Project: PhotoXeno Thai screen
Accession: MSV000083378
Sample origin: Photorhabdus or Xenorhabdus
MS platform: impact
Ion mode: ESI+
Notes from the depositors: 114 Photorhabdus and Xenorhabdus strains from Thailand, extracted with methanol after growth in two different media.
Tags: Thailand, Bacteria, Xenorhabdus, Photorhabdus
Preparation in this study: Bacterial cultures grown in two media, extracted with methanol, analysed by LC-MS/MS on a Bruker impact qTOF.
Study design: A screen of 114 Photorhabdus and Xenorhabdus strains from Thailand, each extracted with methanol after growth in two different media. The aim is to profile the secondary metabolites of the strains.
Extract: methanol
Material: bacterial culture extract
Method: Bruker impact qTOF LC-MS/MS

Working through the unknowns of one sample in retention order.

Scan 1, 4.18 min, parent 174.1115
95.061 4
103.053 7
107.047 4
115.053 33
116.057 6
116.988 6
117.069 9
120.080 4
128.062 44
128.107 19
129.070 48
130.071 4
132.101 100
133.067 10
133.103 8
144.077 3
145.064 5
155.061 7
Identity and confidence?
C8H16NO3+; most likely C8H15NO3 as [M+H]+. No structure assigned. Much of the strong signal is not assigned to this ion.

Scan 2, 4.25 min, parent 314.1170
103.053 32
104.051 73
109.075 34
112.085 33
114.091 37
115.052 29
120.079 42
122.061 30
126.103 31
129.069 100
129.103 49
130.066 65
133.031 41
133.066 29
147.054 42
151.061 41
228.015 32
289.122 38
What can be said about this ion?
Formula: undetermined. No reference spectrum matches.

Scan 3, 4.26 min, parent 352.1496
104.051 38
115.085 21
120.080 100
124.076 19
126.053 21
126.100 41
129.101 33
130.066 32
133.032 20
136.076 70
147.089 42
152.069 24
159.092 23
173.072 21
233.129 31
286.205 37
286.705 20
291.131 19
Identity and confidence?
C16H22N3O6+; most likely C16H21N3O6 as [M+H]+. No structure assigned. This scan alone may not settle the call.
Annotated peaks: m/z 115.085 C5H11N2O+; m/z 120.080 C8H10N+; m/z 124.076 C7H10NO+; m/z 126.053 C6H8NO2+; m/z 126.100 C6H12N3+; m/z 129.101 C6H13N2O+; m/z 130.066 C9H8N+; m/z 136.076 C8H10NO+; m/z 147.089 C9H11N2+; m/z 152.069 C8H10NO2+; m/z 159.092 C10H11N2+; m/z 173.072 C10H9N2O+; m/z 233.129 C13H17N2O2+; m/z 291.131 C15H19N2O4+
Candidates for C16H21N3O6 [M+H]+, with the chance of each: Cc1cc2nc(C(N)=O)c(=O)n(CC(O)C(O)C(O)CO)c2cc1C 0.42; Cc1ccc2nc(C(N)=O)c(=O)n(CC(O)C(O)C(O)CO)c2c1C 0.06; other 0.52

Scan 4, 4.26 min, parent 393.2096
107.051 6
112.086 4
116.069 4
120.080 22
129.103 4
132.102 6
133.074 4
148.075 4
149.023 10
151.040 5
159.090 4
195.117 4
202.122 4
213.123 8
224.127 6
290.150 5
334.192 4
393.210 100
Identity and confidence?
By mass alone: 129.103 C6H13N2O+, 116.069 C5H10NO2+. Formula: undetermined. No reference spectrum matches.

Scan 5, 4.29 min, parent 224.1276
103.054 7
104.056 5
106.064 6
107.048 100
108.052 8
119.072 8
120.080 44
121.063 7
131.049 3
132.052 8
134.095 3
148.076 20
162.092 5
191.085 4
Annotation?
Best ion formula, uncertain: C12H18NO3+.
Annotated peaks: m/z 103.054 C8H7+; m/z 106.064 C7H8N+; m/z 107.048 C7H7O+; m/z 120.080 C8H10N+; m/z 121.063 C8H9O+; m/z 148.076 C9H10NO+; m/z 162.092 C10H12NO+

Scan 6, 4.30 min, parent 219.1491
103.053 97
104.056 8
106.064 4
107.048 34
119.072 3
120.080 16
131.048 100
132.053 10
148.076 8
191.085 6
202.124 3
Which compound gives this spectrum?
C13H19N2O+; most likely C13H18N2O as [M+H]+. No structure assigned.
Annotated peaks: m/z 103.053 C8H7+; m/z 106.064 C7H8N+; m/z 107.048 C7H7O+; m/z 120.080 C8H10N+; m/z 131.048 C9H7O+; m/z 148.076 C9H10NO+

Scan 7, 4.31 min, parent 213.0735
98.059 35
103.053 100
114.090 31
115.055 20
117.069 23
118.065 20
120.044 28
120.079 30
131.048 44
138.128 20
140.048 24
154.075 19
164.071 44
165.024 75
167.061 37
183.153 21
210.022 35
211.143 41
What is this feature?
Formula: undetermined. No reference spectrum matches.

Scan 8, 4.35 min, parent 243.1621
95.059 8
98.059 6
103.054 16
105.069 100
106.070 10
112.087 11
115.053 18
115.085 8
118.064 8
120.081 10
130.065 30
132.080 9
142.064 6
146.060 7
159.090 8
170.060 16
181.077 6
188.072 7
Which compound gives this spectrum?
Formula: undetermined. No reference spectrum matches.

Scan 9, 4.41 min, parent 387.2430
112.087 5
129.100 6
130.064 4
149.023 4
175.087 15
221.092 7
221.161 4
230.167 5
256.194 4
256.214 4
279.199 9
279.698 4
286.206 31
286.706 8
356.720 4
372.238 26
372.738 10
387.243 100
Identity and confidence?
Formula: undetermined. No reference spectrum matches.

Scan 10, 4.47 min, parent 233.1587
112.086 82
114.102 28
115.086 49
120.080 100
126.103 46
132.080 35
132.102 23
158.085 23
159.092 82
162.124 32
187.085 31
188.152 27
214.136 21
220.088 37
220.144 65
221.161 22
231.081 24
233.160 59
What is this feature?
By mass alone: 115.086 C5H11N2O+. Formula: undetermined. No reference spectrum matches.

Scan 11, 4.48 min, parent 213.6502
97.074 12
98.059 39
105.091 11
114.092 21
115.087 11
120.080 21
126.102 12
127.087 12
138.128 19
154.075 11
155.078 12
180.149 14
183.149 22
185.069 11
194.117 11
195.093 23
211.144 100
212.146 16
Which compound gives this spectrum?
Formula: undetermined. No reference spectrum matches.

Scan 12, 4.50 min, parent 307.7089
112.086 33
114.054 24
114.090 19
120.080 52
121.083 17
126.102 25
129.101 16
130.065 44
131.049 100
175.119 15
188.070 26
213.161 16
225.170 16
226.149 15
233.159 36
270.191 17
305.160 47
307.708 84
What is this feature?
Formula: undetermined. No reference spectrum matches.

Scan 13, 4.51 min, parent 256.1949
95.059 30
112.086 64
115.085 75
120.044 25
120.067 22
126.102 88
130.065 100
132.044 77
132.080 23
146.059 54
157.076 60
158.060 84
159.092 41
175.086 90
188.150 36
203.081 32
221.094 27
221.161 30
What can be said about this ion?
Formula: undetermined. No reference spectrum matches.

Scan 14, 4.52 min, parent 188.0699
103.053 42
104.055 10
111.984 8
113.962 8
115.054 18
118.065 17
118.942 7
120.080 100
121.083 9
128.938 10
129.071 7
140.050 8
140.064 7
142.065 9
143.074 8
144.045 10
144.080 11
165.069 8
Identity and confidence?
Best ion formula, uncertain: C11H10NO2+.
Annotated peaks: m/z 103.053 C8H7+; m/z 115.054 C9H7+; m/z 118.065 C8H8N+; m/z 129.071 C10H9+; m/z 140.050 C10H6N+; m/z 142.065 C10H8N+; m/z 144.045 C9H6NO+; m/z 144.080 C10H10N+

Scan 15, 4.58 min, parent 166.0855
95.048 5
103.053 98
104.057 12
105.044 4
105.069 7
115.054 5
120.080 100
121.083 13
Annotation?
[M+H]+ of C9H11NO2, probably Phenylalanine, NC(Cc1ccccc1)C(=O)O.
Annotated peaks: m/z 95.048 C6H7O+; m/z 103.053 C8H7+; m/z 105.069 C8H9+; m/z 120.080 C8H10N+ phenylalanine immonium
Candidates for C9H11NO2 [M+H]+, with the chance of each: Phenylalanine, NC(Cc1ccccc1)C(=O)O 0.75; other 0.25

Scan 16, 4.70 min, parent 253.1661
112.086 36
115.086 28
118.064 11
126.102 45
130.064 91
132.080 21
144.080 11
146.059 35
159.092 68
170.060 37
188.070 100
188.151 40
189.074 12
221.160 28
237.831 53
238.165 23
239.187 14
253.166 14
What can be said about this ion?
By mass alone: 115.086 C5H11N2O+. Formula: undetermined. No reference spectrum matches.

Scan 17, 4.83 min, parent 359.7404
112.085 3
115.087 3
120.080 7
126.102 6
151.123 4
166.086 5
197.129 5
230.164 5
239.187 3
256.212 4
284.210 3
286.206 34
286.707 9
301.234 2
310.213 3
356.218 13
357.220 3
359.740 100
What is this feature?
By mass alone: 151.123 C9H15N2+, 115.087 C5H11N2O+. Formula: undetermined. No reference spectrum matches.

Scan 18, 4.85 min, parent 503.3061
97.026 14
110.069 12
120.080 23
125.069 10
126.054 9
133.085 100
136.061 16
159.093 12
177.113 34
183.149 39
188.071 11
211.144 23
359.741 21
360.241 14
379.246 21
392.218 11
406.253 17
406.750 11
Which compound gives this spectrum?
Formula: undetermined. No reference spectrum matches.

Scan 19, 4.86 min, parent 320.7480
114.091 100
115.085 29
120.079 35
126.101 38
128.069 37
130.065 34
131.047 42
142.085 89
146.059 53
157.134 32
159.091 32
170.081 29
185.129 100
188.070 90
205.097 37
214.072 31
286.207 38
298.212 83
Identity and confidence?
By mass alone: 115.085 C5H11N2O+. Formula: undetermined. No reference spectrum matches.

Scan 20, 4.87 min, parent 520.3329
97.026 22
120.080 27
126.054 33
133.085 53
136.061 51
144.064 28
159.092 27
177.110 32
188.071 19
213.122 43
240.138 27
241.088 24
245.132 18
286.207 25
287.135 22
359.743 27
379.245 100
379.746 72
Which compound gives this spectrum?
Best ion formula, uncertain: C22H50NO12+. This scan alone may not settle the call.
Annotated peaks: m/z 97.026 C5H5O2+; m/z 133.085 C6H13O3+; m/z 177.110 C8H17O4+; m/z 188.071 C11H10NO2+; m/z 240.138 C16H18NO+; m/z 241.088 C8H17O8+; m/z 245.132 C19H17+; m/z 287.135 C10H23O9+

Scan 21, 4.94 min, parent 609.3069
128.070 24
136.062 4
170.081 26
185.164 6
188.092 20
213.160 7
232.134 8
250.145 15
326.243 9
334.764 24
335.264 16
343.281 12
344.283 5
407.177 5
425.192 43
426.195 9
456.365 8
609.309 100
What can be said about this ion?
Best ion formula, uncertain: C26H50NaO14+. This ion alone may not settle the call.

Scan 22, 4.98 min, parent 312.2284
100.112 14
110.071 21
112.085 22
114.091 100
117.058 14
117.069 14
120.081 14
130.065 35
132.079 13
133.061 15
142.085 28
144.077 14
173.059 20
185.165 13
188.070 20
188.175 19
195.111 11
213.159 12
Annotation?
By mass alone: 100.112 C6H14N+. Formula: undetermined. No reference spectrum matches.

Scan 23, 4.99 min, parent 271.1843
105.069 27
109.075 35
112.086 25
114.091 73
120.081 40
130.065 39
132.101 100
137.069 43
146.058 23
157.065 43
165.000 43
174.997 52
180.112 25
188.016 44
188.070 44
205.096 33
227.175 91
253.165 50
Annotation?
Formula: undetermined. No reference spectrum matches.

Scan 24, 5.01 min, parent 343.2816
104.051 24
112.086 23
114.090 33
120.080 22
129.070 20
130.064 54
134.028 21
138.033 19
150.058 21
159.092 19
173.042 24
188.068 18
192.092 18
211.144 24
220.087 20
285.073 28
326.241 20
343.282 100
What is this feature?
Best ion formula, uncertain: C16H35N6O2+. This scan alone may not settle the call.
Annotated peaks: m/z 104.051 C7H6N+; m/z 112.086 C5H10N3+; m/z 114.090 C6H12NO+; m/z 120.080 C8H10N+; m/z 129.070 C10H9+; m/z 130.064 C9H8N+; m/z 159.092 C10H11N2+; m/z 188.068 C11H10NO2+; m/z 211.144 C11H19N2O2+; m/z 343.282 precursor

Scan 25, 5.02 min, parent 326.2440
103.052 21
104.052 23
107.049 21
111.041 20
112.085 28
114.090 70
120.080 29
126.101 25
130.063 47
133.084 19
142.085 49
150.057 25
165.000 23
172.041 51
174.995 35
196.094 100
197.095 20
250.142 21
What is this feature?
Formula: undetermined. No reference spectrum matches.
